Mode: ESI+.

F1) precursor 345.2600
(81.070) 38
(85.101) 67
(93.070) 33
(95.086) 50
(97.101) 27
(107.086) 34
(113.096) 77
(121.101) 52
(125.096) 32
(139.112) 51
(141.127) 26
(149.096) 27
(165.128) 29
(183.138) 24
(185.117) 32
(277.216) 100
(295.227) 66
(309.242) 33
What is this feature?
Small ions: 141.127 C9H17O+, 139.112 C9H15O+, 125.096 C8H13O+, 121.101 C9H13+, 113.096 C7H13O+, 107.086 C8H11+, 97.101 C7H13+, 95.086 C7H11+, 93.070 C7H9+, 85.101 C6H13+, 81.070 C6H9+. No confident formula. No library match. RT 9.6 min.

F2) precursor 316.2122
(114.092) 3
(118.086) 4 = C5H12NO2+
(144.066) 81 = C6H10NO3+
(147.117) 3
(158.081) 23 = C7H12NO3+
(200.128) 50 = C10H18NO3+
(204.087) 32 = C8H14NO5+
(214.144) 57 = C11H20NO3+
(217.123) 3 = C14H17O2+ (loss of C2H13NO3)
(235.133) 3 = C14H19O3+ (loss of C2H11NO2)
(249.149) 3
(260.149) 43 = C12H22NO5+ (loss of C4H8)
(298.253) 3
(316.212) 100 = C16H30NO5+ (precursor)
Identity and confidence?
Ion C16H30NO5+, likely [M+H]+ of C16H29NO5; structure open. Confidence 0.72. RT 9.7 min.

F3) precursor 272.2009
(101.060) 11
(130.159) 5 = C8H20N+
(172.113) 1
(174.128) 24 = C12H16N+ (loss of C6H10O)
(188.090) 1
(191.107) 1
(197.133) 1
(199.136) 14 = C14H17N+•
(200.144) 2 = C14H18N+ (loss of C4H8O)
(200.165) 3
(202.181) 2
(207.163) 2
(212.201) 4
(214.159) 31 = C15H20N+ (loss of C3H6O)
(215.167) 8 = C15H21N+•
(240.142) 8
(240.196) 5
(272.201) 100 = C18H26NO+ (precursor)
Identity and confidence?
Best ion formula, uncertain: C18H26NO+. Confidence 0.84. RT 9.8 min.

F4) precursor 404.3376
(81.070) 8 = C6H9+
(87.044) 100 = C4H7O2+
(93.070) 6 = C7H9+
(95.086) 7 = C7H11+
(107.086) 6 = C8H11+
(109.101) 4 = C8H13+
(111.044) 5 = C6H7O2+
(119.085) 5 = C9H11+
(121.101) 5 = C9H13+
(131.085) 5 = C10H11+
(133.101) 6 = C10H13+
(147.080) 4 = C10H11O+
(161.096) 4 = C11H13O+
(189.091) 5
(221.118) 5
(306.242) 4 = C19H32NO2+ (loss of C3H14O3)
(318.301) 12 = C18H40NO3+ (loss of C4H6O2)
(404.337) 58 = C22H46NO5+ (precursor)
Annotation?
Best ion formula, uncertain: C22H46NO5+. Confidence 0.72. RT 9.8 min.

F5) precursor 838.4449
(83.049) 11 = C5H7O+
(85.029) 3
(95.086) 3
(101.060) 17 = C5H9O2+
(111.044) 64 = C6H7O2+
(129.055) 26 = C6H9O3+
(147.065) 7 = C6H11O4+
(169.086) 29 = C9H13O3+
(187.097) 100 = C9H15O4+
(227.128) 28 = C12H19O4+
(245.139) 70 = C12H21O5+
(373.186) 34 = C18H29O8+
(413.217) 3
(431.228) 28 = C21H35O9+
(559.276) 12 = C27H43O12+
(617.318) 6 = C30H49O13+
(745.366) 6 = C36H57O16+ (loss of C3H11NO2)
(803.407) 5 = C39H63O17+ (loss of H2O + NH3)
Identity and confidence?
Ion C39H68NO18+, likely [M+NH4]+ of C39H64O18; structure open. Confidence 0.82. RT 9.8 min.

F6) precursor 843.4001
(83.049) 6 = C5H7O+
(101.060) 7 = C5H9O2+
(111.044) 24 = C6H7O2+
(129.055) 9 = C6H9O3+
(169.086) 6 = C9H13O3+
(187.097) 17 = C9H15O4+
(209.079) 6 = C9H14NaO4+
(227.090) 24 = C9H16NaO5+
(227.126) 5 = C10H20NaO4+
(245.139) 7 = C12H21O5+
(267.121) 12 = C12H20NaO5+
(355.137) 10 = C15H24NaO8+
(395.168) 9 = C18H28NaO8+
(413.179) 35 = C18H30NaO9+
(453.210) 22 = C21H34NaO9+
(599.268) 21 = C27H44NaO13+
(639.299) 9 = C30H48NaO13+
(843.400) 100 = C39H64NaO18+ (precursor)
What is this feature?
Best ion formula, uncertain: C39H64NaO18+. Confidence 0.64. RT 9.8 min.

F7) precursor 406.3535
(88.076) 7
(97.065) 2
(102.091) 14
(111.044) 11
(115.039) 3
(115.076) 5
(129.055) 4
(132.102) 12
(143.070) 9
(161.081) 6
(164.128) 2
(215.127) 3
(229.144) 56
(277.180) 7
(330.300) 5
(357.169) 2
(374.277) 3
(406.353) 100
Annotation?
Composition C22H48NO5+; not identified further. This scan alone may not settle the call. RT 9.8 min.

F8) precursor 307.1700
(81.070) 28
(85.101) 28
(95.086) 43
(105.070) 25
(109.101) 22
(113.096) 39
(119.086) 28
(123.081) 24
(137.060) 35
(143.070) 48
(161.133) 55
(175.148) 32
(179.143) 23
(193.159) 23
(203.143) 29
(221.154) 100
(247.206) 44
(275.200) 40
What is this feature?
Small ions: 161.133 C12H17+, 143.070 C7H11O3+, 137.060 C8H9O2+, 123.081 C8H11O+, 119.086 C9H11+, 113.096 C7H13O+, 109.101 C8H13+, 105.070 C8H9+, 95.086 C7H11+, 85.101 C6H13+, 81.070 C6H9+. No confident formula. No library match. RT 9.9 min.

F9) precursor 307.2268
(81.070) 20 = C6H9+
(85.101) 27 = C6H13+
(91.054) 15 = C7H7+
(95.086) 33 = C7H11+
(99.080) 15 = C6H11O+
(105.070) 19 = C8H9+
(109.101) 20 = C8H13+
(113.096) 38 = C7H13O+
(119.086) 23 = C9H11+
(123.080) 17 = C8H11O+
(137.060) 36 = C8H9O2+
(137.096) 14 = C9H13O+
(143.070) 24 = C7H11O3+
(161.133) 50 = C12H17+
(175.148) 29 = C13H19+
(193.159) 21 = C13H21O+
(203.143) 27 = C14H19O+
(221.154) 100 = C14H21O2+ (loss of C5H10O)
Annotation?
Best ion formula, uncertain: C19H31O3+. Confidence 0.80. RT 9.9 min.

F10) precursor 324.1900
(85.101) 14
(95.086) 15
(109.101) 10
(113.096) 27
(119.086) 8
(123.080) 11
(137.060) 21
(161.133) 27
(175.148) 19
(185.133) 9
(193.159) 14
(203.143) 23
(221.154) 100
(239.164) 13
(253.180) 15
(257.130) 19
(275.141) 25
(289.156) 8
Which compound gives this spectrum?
Small ions: 161.133 C12H17+, 137.060 C8H9O2+, 123.080 C8H11O+, 119.086 C9H11+, 113.096 C7H13O+, 109.101 C8H13+, 95.086 C7H11+, 85.101 C6H13+. No confident formula. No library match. RT 9.9 min.

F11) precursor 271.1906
(81.070) 12 = C6H9+
(85.065) 14 = C5H9O+
(93.070) 10 = C7H9+
(95.086) 11 = C7H11+
(99.044) 100 = C5H7O2+
(105.070) 9 = C8H9+
(111.080) 19 = C7H11O+
(121.101) 21 = C9H13+
(139.112) 11 = C9H15O+
(147.117) 12 = C11H15+
(149.096) 8 = C10H13O+
(161.133) 21 = C12H17+
(179.143) 26 = C12H19O+ (loss of C3H8O3)
(189.127) 11 = C13H17O+ (loss of C2H10O3)
(207.138) 17 = C13H19O2+ (loss of C2H8O2)
(211.169) 9 = C13H23O2+ (loss of C2H4O2)
(217.144) 15 = C11H21O4+ (loss of C4H6)
(239.164) 48 = C14H23O3+ (loss of CH4O)
Which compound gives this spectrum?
Ion C15H27O4+, likely [M+H]+ of C15H26O4; structure open. Confidence 0.88. RT 9.9 min.

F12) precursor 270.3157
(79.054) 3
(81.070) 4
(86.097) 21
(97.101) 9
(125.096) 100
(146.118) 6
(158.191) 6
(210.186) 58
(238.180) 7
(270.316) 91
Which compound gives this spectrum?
Composition C18H40N+; not identified further. This scan alone may not settle the call. Much of the strong signal is not assigned to this ion. RT 10.0 min.

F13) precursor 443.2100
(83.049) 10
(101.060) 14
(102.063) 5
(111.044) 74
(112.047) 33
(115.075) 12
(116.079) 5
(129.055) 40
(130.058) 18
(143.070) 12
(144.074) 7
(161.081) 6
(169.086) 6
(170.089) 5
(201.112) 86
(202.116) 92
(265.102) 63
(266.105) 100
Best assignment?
Small ions: 169.086 C9H13O3+, 161.081 C7H13O4+, 143.070 C7H11O3+, 129.055 C6H9O3+, 115.075 C6H11O2+, 111.044 C6H7O2+, 101.060 C5H9O2+, 83.049 C5H7O+. No confident formula. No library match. RT 10.0 min.

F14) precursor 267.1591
(105.034) 32 = C7H5O+
(149.060) 100 = C9H9O2+
(174.128) 12
(207.138) 5 = C13H19O2+ (loss of C2H4O2)
(235.133) 12 = C14H19O3+ (loss of CH4O)
Best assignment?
Tentatively 2-(2-butoxyethoxy)ethyl benzoate, CCCCOCCOCCOC(=O)c1ccccc1 (C15H22O4, [M+H]+). Class: Benzene and substituted derivatives. Confidence 0.66. RT 10.0 min.
Chance of each structure for C15H22O4 [M+H]+: 0.66 2-(2-butoxyethoxy)ethyl benzoate, CCCCOCCOCCOC(=O)c1ccccc1; 0.34 other

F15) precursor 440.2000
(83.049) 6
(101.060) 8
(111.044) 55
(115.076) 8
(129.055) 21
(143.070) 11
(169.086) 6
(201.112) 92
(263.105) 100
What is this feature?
Small ions: 169.086 C9H13O3+, 143.070 C7H11O3+, 129.055 C6H9O3+, 115.076 C6H11O2+, 111.044 C6H7O2+, 101.060 C5H9O2+, 83.049 C5H7O+. No confident formula. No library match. RT 10.0 min.

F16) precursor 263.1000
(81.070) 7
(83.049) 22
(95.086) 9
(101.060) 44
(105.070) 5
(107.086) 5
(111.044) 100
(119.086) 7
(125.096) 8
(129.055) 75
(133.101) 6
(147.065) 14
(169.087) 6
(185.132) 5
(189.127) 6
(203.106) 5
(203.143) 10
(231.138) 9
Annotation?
Small ions: 147.065 C6H11O4+, 129.055 C6H9O3+, 125.096 C8H13O+, 111.044 C6H7O2+, 107.086 C8H11+, 101.060 C5H9O2+, 95.086 C7H11+, 83.049 C5H7O+, 81.070 C6H9+. No confident formula. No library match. RT 10.0 min.

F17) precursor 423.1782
(81.070) 7 = C6H9+
(83.049) 16 = C5H7O+
(93.070) 6 = C7H9+
(95.086) 10 = C7H11+
(97.065) 8 = C6H9O+
(101.060) 25 = C5H9O2+
(105.070) 6 = C8H9+
(111.044) 90 = C6H7O2+
(115.075) 24 = C6H11O2+
(123.080) 6 = C8H11O+
(129.055) 53 = C6H9O3+
(133.101) 5 = C10H13+
(143.070) 15 = C7H11O3+
(147.066) 6 = C6H11O4+
(161.081) 7 = C7H13O4+
(169.086) 9 = C9H13O3+
(201.112) 100 = C10H17O4+
(263.105) 99 = C12H20ClO4+
Annotation?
Ion C19H32ClO8+, likely [M+H]+ of C19H31ClO8; structure open. Another ion of the same compound would help confirm this. Confidence 0.84. RT 10.0 min.

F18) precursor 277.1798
(81.070) 22 = C6H9+
(119.086) 24 = C9H11+
(133.101) 23 = C10H13+
(137.060) 65 = C8H9O2+
(147.044) 78 = C9H7O2+
(147.081) 21 = C10H11O+
(157.101) 24 = C12H13+
(161.096) 29 = C11H13O+
(165.055) 100 = C9H9O3+
(189.073) 36
(199.148) 25 = C15H19+ (loss of C2H6O3)
(203.089) 34
(203.107) 32 = C13H15O2+ (loss of C4H10O)
(203.143) 26 = C14H19O+ (loss of C3H6O2)
(217.159) 38 = C15H21O+ (loss of C2H4O2)
(221.118) 56 = C13H17O3+ (loss of C4H8)
(245.154) 70 = C16H21O2+ (loss of CH4O)
(277.183) 44 = C17H25O3+ (precursor)
Which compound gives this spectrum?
Ion C17H25O3+, likely [M+H]+ of C17H24O3; structure open. Confidence 0.75. RT 10.0 min.

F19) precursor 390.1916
(81.070) 9 = C6H9+
(91.054) 9 = C7H7+
(93.070) 11 = C7H9+
(95.086) 9 = C7H11+
(107.086) 10 = C8H11+
(109.101) 8 = C8H13+
(111.044) 12 = C6H7O2+
(119.086) 11 = C9H11+
(129.055) 8 = C6H9O3+
(129.091) 27 = C7H13O2+
(131.085) 9 = C10H11+
(133.101) 10 = C10H13+
(135.081) 9 = C9H11O+
(145.101) 9 = C11H13+
(181.086) 11 = C10H13O3+
(187.097) 20 = C9H15O4+
(207.102) 100 = C12H15O3+
(373.187) 21
Best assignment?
Ion C21H28NO6+, likely [M+NH4]+ of C21H24O6; structure open. Confidence 0.83. RT 10.0 min.

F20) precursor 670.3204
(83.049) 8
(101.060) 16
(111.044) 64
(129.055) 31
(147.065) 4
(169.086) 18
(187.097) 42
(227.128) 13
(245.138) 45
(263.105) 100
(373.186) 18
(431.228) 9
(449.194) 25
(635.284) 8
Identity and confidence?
Small ions: 169.086 C9H13O3+, 129.055 C6H9O3+, 111.044 C6H7O2+, 101.060 C5H9O2+, 83.049 C5H7O+. Tentative formulas, best first: C29H53NO14P+ (score 0.46, explains 100%); C34H49NNaO11+ (score 0.11, explains 100%). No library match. RT 10.1 min.

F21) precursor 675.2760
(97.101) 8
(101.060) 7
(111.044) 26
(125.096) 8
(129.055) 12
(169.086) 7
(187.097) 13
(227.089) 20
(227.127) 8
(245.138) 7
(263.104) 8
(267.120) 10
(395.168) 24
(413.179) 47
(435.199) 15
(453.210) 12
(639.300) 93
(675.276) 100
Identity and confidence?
Precursor loses HCl to 639.300. Small ions: 169.086 C9H13O3+, 129.055 C6H9O3+, 125.096 C8H13O+, 111.044 C6H7O2+, 101.060 C5H9O2+, 97.101 C7H13+. No confident formula. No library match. RT 10.1 min.

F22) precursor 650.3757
(83.049) 6 = C5H7O+
(101.060) 8 = C5H9O2+
(111.044) 46 = C6H7O2+
(115.076) 5 = C6H11O2+
(129.055) 20 = C6H9O3+
(143.070) 12 = C7H11O3+
(147.065) 4 = C6H11O4+
(161.081) 6 = C7H13O4+
(183.102) 9 = C10H15O3+
(201.112) 49 = C10H17O4+
(215.128) 100 = C11H19O4+
(255.159) 7 = C14H23O4+
(273.170) 38 = C14H25O5+
(401.218) 31 = C20H33O8+
(415.233) 32 = C21H35O8+
(473.275) 9 = C24H41O9+
(601.324) 4
(615.340) 4
What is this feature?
Ion C31H56NO13+, likely [M+NH4]+ of C31H52O13; structure open. Confidence 0.88. RT 10.1 min.

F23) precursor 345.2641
(81.070) 33 = C6H9+
(85.101) 61 = C6H13+
(93.070) 29 = C7H9+
(95.086) 59 = C7H11+
(107.086) 24 = C8H11+
(113.096) 96 = C7H13O+
(121.101) 61 = C9H13+
(139.112) 56 = C9H15O+
(147.117) 31 = C11H15+
(149.096) 32 = C10H13O+
(165.127) 40 = C11H17O+
(183.138) 26 = C11H19O2+
(185.117) 31 = C10H17O3+
(193.122) 20
(217.143) 21 = C11H21O4+
(277.216) 100 = C18H29O2+ (loss of CH8O3)
(295.226) 36 = C18H31O3+ (loss of CH6O2)
(309.242) 54 = C19H33O3+ (loss of 2 H2O)
What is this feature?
A weak lead: FA 18:1;O3 methyl ester, C19H36O5, [M+H]+. Confidence 0.54. RT 10.1 min.

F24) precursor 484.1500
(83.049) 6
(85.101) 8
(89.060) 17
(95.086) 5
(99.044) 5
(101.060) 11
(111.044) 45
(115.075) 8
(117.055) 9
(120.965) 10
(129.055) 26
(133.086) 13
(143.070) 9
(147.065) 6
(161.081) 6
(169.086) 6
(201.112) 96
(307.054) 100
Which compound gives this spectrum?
Small ions: 161.081 C7H13O4+, 147.065 C6H11O4+, 143.070 C7H11O3+, 133.086 C6H13O3+, 129.055 C6H9O3+, 117.055 C5H9O3+, 115.075 C6H11O2+, 111.044 C6H7O2+, 101.060 C5H9O2+, 99.044 C5H7O2+, 89.060 C4H9O2+, 85.101 C6H13+, 83.049 C5H7O+. Commonly read as 89.060 (polyethylene glycol unit), though other structures fit. No confident formula. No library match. RT 10.1 min.

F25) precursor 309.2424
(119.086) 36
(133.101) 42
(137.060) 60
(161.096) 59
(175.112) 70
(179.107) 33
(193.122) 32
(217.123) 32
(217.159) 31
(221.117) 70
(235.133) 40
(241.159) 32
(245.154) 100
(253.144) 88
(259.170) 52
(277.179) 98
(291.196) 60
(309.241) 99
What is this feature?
Composition C19H33O3+; not identified further. This scan alone may not settle the call. RT 10.1 min.

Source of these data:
Source given for the study: environmental samples
MS platform: Q Exactive
Material: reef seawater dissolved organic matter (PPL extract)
Setting: coral reef, Moorea
Extract: solid-phase extraction (PPL)
Project: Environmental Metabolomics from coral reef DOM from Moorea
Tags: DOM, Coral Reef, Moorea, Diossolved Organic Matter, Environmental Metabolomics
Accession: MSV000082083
